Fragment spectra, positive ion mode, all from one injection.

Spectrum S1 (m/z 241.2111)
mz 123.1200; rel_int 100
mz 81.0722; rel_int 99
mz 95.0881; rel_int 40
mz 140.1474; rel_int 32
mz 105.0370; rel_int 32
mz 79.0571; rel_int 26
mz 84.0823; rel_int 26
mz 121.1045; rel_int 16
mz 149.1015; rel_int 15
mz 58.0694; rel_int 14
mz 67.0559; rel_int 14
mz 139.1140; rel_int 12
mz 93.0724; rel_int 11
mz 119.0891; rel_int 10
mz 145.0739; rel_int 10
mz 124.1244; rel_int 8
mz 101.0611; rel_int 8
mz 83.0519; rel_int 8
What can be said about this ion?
Unknown. Elutes at 4.0 min.

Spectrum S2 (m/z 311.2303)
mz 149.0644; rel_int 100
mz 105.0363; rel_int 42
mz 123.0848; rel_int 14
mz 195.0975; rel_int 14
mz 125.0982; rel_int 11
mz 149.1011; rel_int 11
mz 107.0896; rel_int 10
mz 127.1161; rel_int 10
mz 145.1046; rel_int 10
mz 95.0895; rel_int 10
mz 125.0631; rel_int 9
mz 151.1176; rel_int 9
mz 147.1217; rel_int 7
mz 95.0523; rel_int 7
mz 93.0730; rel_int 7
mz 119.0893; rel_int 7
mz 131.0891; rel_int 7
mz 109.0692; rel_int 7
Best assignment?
No annotation. Elutes at 4.4 min.

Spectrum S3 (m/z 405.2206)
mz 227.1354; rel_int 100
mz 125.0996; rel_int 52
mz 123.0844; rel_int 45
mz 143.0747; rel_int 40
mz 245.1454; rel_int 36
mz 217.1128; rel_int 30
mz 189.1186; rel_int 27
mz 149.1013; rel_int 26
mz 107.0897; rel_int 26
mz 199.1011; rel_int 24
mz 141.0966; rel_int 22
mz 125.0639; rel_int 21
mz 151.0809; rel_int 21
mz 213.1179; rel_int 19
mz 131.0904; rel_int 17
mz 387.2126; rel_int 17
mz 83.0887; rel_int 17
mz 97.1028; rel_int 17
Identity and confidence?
Precursor loses H2O to 387.2126. By mass alone: 97.1028 C7H13+. Elutes at 4.4 min.

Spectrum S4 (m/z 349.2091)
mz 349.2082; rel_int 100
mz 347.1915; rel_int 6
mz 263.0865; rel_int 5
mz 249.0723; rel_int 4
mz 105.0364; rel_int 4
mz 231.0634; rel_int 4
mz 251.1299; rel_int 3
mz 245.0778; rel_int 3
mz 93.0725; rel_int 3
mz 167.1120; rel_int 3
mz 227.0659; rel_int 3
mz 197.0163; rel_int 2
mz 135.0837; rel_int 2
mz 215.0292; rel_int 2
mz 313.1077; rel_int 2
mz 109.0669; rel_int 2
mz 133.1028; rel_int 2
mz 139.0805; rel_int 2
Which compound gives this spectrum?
By mass alone: 109.0669 C7H9O+. Elutes at 4.6 min.

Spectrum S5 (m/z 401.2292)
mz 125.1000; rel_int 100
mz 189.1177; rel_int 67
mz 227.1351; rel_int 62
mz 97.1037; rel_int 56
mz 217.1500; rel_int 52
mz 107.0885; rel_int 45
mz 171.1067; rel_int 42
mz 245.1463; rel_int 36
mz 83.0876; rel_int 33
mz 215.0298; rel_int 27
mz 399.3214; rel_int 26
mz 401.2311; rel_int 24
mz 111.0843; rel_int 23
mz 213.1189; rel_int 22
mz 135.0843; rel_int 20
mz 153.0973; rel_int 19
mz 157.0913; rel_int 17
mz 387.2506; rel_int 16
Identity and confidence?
Unassigned. Elutes at 4.6 min.

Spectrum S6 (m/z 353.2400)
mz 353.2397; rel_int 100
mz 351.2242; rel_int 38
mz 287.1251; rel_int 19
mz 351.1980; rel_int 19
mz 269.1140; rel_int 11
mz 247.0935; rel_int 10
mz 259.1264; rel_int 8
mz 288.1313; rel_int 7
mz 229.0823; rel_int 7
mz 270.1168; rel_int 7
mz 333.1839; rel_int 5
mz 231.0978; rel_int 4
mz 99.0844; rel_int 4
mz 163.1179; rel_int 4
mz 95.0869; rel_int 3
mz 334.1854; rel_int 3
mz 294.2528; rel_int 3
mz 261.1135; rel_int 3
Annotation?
By mass alone: 95.0869 C7H11+. Elutes at 4.7 min.

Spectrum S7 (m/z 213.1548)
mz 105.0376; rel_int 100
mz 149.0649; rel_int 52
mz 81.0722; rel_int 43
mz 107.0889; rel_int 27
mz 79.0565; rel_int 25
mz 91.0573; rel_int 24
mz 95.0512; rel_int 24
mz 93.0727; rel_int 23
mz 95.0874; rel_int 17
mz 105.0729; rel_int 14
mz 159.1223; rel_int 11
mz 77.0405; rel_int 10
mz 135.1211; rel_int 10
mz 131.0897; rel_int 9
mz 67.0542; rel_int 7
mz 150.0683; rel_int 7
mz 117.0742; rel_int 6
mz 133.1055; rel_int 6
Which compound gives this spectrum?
Precursor loses 3 H2O to 159.1223. Elutes at 4.7 min.

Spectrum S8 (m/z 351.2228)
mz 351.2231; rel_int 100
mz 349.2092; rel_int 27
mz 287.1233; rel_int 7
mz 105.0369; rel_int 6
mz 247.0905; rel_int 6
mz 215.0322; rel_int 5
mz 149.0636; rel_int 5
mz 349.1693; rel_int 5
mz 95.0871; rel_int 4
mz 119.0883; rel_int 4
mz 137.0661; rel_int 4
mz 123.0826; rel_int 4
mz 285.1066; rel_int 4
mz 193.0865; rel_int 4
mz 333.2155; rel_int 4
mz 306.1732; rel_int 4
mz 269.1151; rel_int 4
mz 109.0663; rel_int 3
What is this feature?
By mass alone: 123.0826 C8H11O+, 95.0871 C7H11+. Elutes at 4.9 min.

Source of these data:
Organism: Homo sapiens
Mass spectrometer: maXis
Preparation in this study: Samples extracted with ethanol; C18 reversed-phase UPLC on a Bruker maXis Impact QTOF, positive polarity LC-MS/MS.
Sample: clinical group: healthy late preterm infant; method: C18 RP-UPLC maXis Impact positive mode; material: oral cavity swab
Tags: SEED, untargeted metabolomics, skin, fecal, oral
